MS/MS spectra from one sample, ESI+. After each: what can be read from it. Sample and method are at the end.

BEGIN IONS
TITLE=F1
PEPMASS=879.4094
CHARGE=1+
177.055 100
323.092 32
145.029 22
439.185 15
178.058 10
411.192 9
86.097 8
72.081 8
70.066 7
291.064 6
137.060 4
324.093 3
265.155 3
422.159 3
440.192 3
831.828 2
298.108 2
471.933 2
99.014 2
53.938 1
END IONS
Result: Fragments with one fitting formula: 86.097 C5H12N+, 72.081 C4H10N+, 70.066 C4H8N+. Formula: undetermined. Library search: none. It comes off at 3.5 min.

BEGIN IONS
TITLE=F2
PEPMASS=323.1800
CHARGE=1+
60.056 100
127.087 39 C6H11N2O+
264.134 22 C13H18N3O3+ (CH5N3 lost)
58.066 8 C3H8N+
238.155 6 C12H20N3O2+ (C2H3N3O lost)
84.081 5 C5H10N+
265.138 4
219.077 4 C11H11N2O3+
176.071 3
128.090 3
101.107 2
86.097 2
150.055 2
323.184 2 precursor
72.081 2
132.102 1
61.060 1
239.159 1
70.066 1
END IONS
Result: Tentative composition C14H23N6O3+. It comes off at 0.4 min.

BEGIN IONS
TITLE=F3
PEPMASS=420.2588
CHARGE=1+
277.216 100 C18H29O2+
81.070 89 C6H9+
385.238 84
173.118 76 C9H17O3+
93.070 75 C7H9+
121.102 73 C9H13+
95.086 73 C7H11+
119.085 71 C9H11+
69.070 64 C5H9+
109.101 62 C8H13+
275.200 60 C18H27O2+
195.138 57 C12H19O2+
67.055 57 C5H7+
133.101 57 C10H13+
71.086 52 C5H11+
125.096 52 C8H13O+
84.081 51
107.086 47 C8H11+
147.117 46 C11H15+
83.086 45 C6H11+
189.112 43 C9H17O4+
55.055 37 C4H7+
295.225 31 C18H31O3+
79.055 24 C6H7+
149.133 23 C11H17+
135.117 23 C10H15+
105.070 23 C8H9+
161.133 23 C12H17+
97.102 22 C7H13+
360.288 21
91.054 21 C7H7+
145.101 20 C11H13+
185.133 20 C14H17+
151.112 20 C10H15O+
139.112 19 C9H15O+
155.107 19 C9H15O2+
END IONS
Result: Tentative composition C20H38NO8+. This scan alone may not settle the call. It comes off at 3.6 min.

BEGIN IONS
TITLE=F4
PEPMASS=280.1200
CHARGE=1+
72.081 100 C4H10N+
120.081 35 C8H10N+
84.081 25 C5H10N+
234.113 22 C13H16NO3+ (CH2O2 lost)
123.079 21
70.066 21 C4H8N+
86.097 17 C5H12N+
182.081 16 C9H12NO3+ (C5H6O2 lost)
262.107 14 C14H16NO4+ (H2O lost)
280.116 13 precursor
235.144 12
136.076 11 C8H10NO+
132.012 11
130.086 9 C6H12NO2+
122.071 8
165.055 7 C9H9O3+
149.023 6 C8H5O3+
131.058 6
55.055 5 C4H7+
132.081 5 C9H10N+
116.071 5 C5H10NO2+
84.045 5 C4H6NO+
60.045 5 C2H6NO+
110.071 5
216.102 5 C13H14NO2+ (CH2O2 + H2O lost)
129.102 5
85.029 5 C4H5O2+
134.060 5 C8H8NO+
176.071 4 C10H10NO2+
130.065 4
178.017 2
128.071 2
136.062 2
107.049 2
146.060 2
262.191 2
END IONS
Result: Tentative composition C14H18NO5+. The call may need more than this one scan. It comes off at 0.6 min.

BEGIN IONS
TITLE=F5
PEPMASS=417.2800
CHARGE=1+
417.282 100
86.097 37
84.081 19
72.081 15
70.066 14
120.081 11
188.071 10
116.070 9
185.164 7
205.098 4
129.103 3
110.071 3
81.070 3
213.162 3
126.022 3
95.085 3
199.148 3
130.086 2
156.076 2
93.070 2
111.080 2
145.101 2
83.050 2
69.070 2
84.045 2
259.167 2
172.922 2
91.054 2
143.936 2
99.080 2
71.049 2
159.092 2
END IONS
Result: Fragments with one fitting formula: 156.076 C6H10N3O2+, 145.101 C11H13+, 120.081 C8H10N+, 116.070 C5H10NO2+, 95.085 C7H11+, 93.070 C7H9+, 91.054 C7H7+, 86.097 C5H12N+, 84.081 C5H10N+, 84.045 C4H6NO+, 83.050 C5H7O+, 81.070 C6H9+, 72.081 C4H10N+, 70.066 C4H8N+, 69.070 C5H9+. Formula: undetermined. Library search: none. It comes off at 2.7 min.

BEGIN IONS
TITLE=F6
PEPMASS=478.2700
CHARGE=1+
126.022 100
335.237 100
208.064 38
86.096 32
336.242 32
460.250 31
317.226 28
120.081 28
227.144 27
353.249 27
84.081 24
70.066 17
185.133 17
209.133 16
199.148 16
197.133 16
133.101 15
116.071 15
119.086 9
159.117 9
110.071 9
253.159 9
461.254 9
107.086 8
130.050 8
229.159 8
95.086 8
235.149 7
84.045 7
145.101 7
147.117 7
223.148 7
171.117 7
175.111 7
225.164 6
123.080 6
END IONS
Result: Fragments with one fitting formula: 171.117 C13H15+, 159.117 C12H15+, 147.117 C11H15+, 145.101 C11H13+, 133.101 C10H13+, 130.050 C5H8NO3+, 120.081 C8H10N+, 119.086 C9H11+, 116.071 C5H10NO2+, 107.086 C8H11+, 95.086 C7H11+, 86.096 C5H12N+, 84.081 C5H10N+, 84.045 C4H6NO+, 70.066 C4H8N+. Ranked ion formulas (unconfirmed): C28H36N3O4+, score 0.10. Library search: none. It comes off at 3.0 min.

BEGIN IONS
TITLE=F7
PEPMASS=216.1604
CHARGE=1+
146.118 100 C7H16NO2+ (C4H6O lost)
86.097 74 C5H12N+
198.149 47 C11H20NO2+ (H2O lost)
216.160 45 precursor
157.026 23
180.138 22 C11H18NO+ (2 H2O lost)
84.960 19
70.066 18 C4H8N+
84.081 13 C5H10N+
81.070 7 C6H9+
158.928 6
157.133 6
107.049 5 C7H7O+
95.085 5 C7H11+
84.045 5 C4H6NO+
72.081 5 C4H10N+
199.152 4
193.946 4
152.144 4 C10H18N+ (CH2O2 + H2O lost)
121.101 4 C9H13+ (C2H9NO3 lost)
135.116 4
151.076 4
116.071 4
95.049 4
170.119 4
112.010 3
123.080 3
124.075 3
157.966 3
56.050 3
100.953 3
103.885 3
98.061 3
113.070 3
91.055 3
54.948 2
END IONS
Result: C11H22NO3+; most likely C11H21NO3 as [M+H]+. No structure assigned. It comes off at 1.8 min.

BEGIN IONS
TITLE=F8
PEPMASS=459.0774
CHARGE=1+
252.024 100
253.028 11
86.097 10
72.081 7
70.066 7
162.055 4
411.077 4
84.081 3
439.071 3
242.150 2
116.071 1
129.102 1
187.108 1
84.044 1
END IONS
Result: Fragments with one fitting formula: 86.097 C5H12N+, 72.081 C4H10N+, 70.066 C4H8N+. Ranked ion formulas (unconfirmed): C19H15N4O10+, score 0.09. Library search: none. It comes off at 1.6 min.

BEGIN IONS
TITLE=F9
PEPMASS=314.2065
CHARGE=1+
314.207 100 precursor
172.108 34 C7H14N3O2+
84.056 6 C3H6N3+
173.112 3
201.123 1
70.066 1
84.081 1
296.196 1
154.097 1
86.097 1
279.126 1
268.097 1
156.102 1
72.081 1
116.071 1
226.155 1
END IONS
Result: [M+H]+ of C15H27N3O4; best candidate, uncertain: CC(C)=CCCC(C(=O)O)C1CN(CC(O)CCO)C(=N)N1. It comes off at 2.3 min.
Possible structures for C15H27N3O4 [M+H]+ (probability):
CC(C)=CCCC(C(=O)O)C1CN(CC(O)CCO)C(=N)N1: 54%
other: 46%

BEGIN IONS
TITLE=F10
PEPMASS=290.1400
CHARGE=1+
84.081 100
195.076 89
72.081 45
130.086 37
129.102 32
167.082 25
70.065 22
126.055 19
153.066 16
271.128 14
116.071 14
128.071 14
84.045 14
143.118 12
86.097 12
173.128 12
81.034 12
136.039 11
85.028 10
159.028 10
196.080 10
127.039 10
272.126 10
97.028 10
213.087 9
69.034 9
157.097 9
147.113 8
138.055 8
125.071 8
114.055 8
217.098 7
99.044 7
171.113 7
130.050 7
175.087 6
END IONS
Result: Fragments with one fitting formula: 130.050 C5H8NO3+, 116.071 C5H10NO2+, 114.055 C5H8NO2+, 86.097 C5H12N+, 85.028 C4H5O2+, 84.081 C5H10N+, 84.045 C4H6NO+, 72.081 C4H10N+, 70.065 C4H8N+, 69.034 C4H5O+. Formula: undetermined. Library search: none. It comes off at 0.4 min.

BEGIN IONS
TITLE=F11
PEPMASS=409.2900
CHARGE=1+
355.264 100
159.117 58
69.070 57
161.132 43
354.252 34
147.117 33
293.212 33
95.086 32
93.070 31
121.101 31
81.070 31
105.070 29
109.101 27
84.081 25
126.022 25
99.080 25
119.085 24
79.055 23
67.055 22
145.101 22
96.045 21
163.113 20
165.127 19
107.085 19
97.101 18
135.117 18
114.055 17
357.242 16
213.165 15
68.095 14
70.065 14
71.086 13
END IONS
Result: Fragments with one fitting formula: 163.113 C11H15O+, 159.117 C12H15+, 147.117 C11H15+, 145.101 C11H13+, 135.117 C10H15+, 121.101 C9H13+, 119.085 C9H11+, 114.055 C5H8NO2+, 109.101 C8H13+, 107.085 C8H11+, 105.070 C8H9+, 97.101 C7H13+, 95.086 C7H11+, 93.070 C7H9+, 84.081 C5H10N+, 81.070 C6H9+, 79.055 C6H7+, 71.086 C5H11+, 70.065 C4H8N+, 69.070 C5H9+, 67.055 C5H7+. Formula: undetermined. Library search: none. It comes off at 3.9 min.

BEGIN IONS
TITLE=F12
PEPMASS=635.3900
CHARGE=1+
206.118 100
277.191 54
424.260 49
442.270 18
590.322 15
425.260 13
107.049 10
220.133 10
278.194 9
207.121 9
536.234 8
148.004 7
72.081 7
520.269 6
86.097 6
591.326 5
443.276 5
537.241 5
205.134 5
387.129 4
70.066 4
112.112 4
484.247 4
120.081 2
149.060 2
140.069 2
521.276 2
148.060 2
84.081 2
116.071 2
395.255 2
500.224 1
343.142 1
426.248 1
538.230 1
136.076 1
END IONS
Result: Fragments with one fitting formula: 86.097 C5H12N+, 72.081 C4H10N+. Formula: undetermined. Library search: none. It comes off at 3.3 min.

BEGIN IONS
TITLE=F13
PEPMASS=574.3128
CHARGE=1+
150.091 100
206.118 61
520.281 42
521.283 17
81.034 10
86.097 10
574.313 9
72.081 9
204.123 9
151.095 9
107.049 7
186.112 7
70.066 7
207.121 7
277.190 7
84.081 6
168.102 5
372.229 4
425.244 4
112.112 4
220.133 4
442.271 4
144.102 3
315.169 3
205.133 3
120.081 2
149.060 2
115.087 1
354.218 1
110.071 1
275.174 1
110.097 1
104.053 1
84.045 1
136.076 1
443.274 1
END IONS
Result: Mass differences fit 3 H2O to 520.281. Fragments with one fitting formula: 86.097 C5H12N+, 84.081 C5H10N+, 72.081 C4H10N+, 70.066 C4H8N+. Formula: undetermined. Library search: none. It comes off at 2.3 min.

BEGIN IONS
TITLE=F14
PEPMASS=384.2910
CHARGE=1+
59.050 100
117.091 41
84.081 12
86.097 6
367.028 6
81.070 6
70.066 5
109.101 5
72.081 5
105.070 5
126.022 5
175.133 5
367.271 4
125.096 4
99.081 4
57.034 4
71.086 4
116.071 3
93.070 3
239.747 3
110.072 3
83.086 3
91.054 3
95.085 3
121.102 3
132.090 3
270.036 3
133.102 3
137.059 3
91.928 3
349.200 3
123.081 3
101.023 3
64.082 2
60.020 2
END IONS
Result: Fragments with one fitting formula: 109.101 C8H13+, 86.097 C5H12N+, 84.081 C5H10N+, 81.070 C6H9+, 70.066 C4H8N+, 59.050 C3H7O+. Ranked ion formulas (unconfirmed): C25H38NO2+, score 0.39. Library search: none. It comes off at 3.3 min.

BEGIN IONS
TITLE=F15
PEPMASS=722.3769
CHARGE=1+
70.065 100 C4H8N+
226.119 27 C10H16N3O3+
169.098 26 C8H13N2O2+
141.102 12 C7H13N2O+
91.926 12
86.097 11 C5H12N+
211.143 10
84.045 9 C4H6NO+
309.154 9
327.166 9
687.114 8
138.055 8 C7H8NO2+
289.113 7
525.658 7
611.095 7
84.081 6 C5H10N+
116.866 6
135.134 5
69.953 5
62.062 5
END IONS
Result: C33H52N7O11+; most likely C33H51N7O11 as [M+H]+. No structure assigned. Class: Polypeptides. It comes off at 1.9 min.
Possible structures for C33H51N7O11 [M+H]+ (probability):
CC(C)CC(N)C(=O)N1CCCC1C(=O)NC(C)C(=O)NCC(=O)NC(C(=O)NC(C(=O)NC(Cc1ccc(O)cc1)C(=O)O)C(C)O)C(C)O (in silico): 16%
other: 84%

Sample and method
Source: Mus musculus
MS platform: Q Exactive
Preparation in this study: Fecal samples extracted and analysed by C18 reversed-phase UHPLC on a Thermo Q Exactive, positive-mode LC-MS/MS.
Medium: regular chow diet
Time: day 4 of sleep disruption
Material: feces
Treatment: sleep disruption
Latitude and longitude as deposited: 42.06 N, 87.67 W
Strain: C57BL/6N
Method: C18 RP UHPLC, Q Exactive, positive mode
Project: ONR MouseStudy
MassIVE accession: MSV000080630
